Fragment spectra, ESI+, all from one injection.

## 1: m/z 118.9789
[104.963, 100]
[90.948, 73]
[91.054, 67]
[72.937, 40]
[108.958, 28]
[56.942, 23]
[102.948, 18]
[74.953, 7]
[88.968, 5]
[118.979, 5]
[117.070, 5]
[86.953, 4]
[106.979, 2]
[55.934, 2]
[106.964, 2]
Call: Mass differences fit C2H4 to 90.948, C2H6O to 72.937. It comes off at 1603 s.

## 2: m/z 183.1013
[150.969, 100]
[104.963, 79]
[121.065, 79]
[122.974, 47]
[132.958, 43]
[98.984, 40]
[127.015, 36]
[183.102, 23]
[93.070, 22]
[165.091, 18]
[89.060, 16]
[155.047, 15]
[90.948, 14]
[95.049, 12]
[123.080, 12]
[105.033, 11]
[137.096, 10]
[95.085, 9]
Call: C10H15O3+; most likely C10H14O3 as [M+H]+. No structure assigned. Much of the strong signal is not assigned to this ion. It comes off at 1604 s.

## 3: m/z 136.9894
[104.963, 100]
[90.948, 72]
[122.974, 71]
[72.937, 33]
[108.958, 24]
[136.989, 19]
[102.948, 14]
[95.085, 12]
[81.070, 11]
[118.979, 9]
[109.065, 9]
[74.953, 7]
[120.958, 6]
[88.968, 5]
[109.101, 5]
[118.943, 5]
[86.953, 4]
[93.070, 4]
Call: Reads as inorganic or metal-containing ion. It comes off at 1611 s.

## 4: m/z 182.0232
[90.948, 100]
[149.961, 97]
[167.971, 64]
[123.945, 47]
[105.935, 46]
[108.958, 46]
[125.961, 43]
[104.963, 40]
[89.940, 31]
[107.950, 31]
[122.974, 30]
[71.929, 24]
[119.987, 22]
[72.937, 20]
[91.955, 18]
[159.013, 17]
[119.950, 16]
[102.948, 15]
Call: Reads as inorganic or metal-containing ion. It comes off at 1603 s.

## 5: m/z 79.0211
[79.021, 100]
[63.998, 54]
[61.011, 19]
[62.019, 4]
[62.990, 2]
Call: Dimethyl sulfoxide, C[S+](C)[O-]; C2H6OS, [M+H]+. No standard was run. It comes off at 1602 s.
Assigned peaks: m/z 79.021 C2H7OS+ precursor; m/z 61.011 C2H5S+ (loss of H2O)
Chance of each structure for C2H6OS [M+H]+: 90% Dimethyl sulfoxide, C[S+](C)[O-]; 10% not listed

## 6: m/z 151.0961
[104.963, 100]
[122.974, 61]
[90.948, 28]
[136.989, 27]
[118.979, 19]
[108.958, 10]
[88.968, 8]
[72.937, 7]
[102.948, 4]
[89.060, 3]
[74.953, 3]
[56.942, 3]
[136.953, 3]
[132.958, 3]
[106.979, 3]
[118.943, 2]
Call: C6H15O4+; most likely C6H14O4 as [M+H]+. No structure assigned. Much of the strong signal is not assigned to this ion. It comes off at 1604 s.

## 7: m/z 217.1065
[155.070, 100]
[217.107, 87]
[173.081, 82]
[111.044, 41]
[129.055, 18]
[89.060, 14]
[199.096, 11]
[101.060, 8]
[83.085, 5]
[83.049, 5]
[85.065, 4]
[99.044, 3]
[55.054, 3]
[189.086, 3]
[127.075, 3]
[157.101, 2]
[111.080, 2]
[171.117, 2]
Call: Tentatively Lactone G (AA-DEG), O=C1CCCCC(=O)OCCOCCO1 or a related isomer (C10H16O5, [M+H]+). It comes off at 1608 s.
Assigned peaks: m/z 217.107 C10H17O5+ precursor; m/z 199.096 C10H15O4+ (loss of H2O); m/z 173.081 C8H13O4+ (loss of C2H4O); m/z 155.070 C8H11O3+ (loss of C2H6O2); m/z 129.055 C6H9O3+ (loss of C4H8O2); m/z 111.044 C6H7O2+ (loss of C4H10O3); m/z 101.060 C5H9O2+ (loss of C5H8O3); m/z 89.060 C4H9O2+ (loss of C6H8O3); m/z 83.085 C6H11+ (loss of C4H6O5); m/z 83.049 C5H7O+ (loss of C5H10O4)
Chance of each structure for C10H16O5 [M+H]+: 31% Lactone G (AA-DEG), O=C1CCCCC(=O)OCCOCCO1; 69% not listed

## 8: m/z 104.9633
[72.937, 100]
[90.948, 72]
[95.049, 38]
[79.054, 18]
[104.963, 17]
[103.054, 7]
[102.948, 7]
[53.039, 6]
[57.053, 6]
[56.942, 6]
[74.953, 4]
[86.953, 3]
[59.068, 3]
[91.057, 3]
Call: Likely iron adduct ion: FeCH5O2+. It comes off at 1602 s.

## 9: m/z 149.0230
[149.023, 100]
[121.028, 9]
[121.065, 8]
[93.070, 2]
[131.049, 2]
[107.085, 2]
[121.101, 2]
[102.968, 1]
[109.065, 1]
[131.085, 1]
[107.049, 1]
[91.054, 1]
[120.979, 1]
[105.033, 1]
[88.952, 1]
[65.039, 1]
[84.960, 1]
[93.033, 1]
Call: The ion is C8H5O3+. This scan alone may not settle the call. It comes off at 1612 s.

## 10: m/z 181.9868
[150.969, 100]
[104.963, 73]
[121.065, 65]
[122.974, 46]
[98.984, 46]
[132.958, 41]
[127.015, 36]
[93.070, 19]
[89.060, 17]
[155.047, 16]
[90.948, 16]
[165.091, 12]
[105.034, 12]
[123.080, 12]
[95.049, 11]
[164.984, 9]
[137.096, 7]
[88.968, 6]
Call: Likely iron adduct ion: FeC3H10O5+. It comes off at 1601 s.

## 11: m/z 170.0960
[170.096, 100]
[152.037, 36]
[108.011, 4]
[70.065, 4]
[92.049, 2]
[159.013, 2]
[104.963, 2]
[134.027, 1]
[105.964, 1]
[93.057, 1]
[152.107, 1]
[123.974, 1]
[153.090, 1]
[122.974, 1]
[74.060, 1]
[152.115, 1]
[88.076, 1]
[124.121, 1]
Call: Likely calcium adduct ion: CaC6H16N3+. It comes off at 1600 s.

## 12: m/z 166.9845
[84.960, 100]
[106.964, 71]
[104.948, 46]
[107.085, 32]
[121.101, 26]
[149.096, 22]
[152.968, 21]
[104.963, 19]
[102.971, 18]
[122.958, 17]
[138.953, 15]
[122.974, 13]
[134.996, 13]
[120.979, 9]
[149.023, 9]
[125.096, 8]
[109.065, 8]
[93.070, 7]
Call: Likely nickel adduct ion: NiC3H9O4+. It comes off at 1600 s.

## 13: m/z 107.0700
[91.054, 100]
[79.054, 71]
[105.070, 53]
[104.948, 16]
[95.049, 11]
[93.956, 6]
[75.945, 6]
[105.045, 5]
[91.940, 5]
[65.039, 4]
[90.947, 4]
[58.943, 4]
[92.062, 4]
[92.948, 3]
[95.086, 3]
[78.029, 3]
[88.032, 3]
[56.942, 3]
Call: Ion formula probably C4H11O3+. The call may need more than this one scan. It comes off at 1612 s.

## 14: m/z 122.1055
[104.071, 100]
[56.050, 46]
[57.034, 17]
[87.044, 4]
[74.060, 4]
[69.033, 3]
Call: Unassigned. It comes off at 1605 s.

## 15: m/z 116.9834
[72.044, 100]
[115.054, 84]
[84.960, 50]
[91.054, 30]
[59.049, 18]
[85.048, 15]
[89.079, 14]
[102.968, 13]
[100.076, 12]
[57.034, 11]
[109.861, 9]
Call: Reads as inorganic or metal-containing ion. This scan alone may not settle the call. It comes off at 1604 s.

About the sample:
Mass spectrometer: Q Exactive HF
Extract: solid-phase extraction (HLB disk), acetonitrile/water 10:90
Material: river surface water
Method: LC-HRMS Q Exactive HF, positive mode
Setting: river, Luxembourg monitoring
Data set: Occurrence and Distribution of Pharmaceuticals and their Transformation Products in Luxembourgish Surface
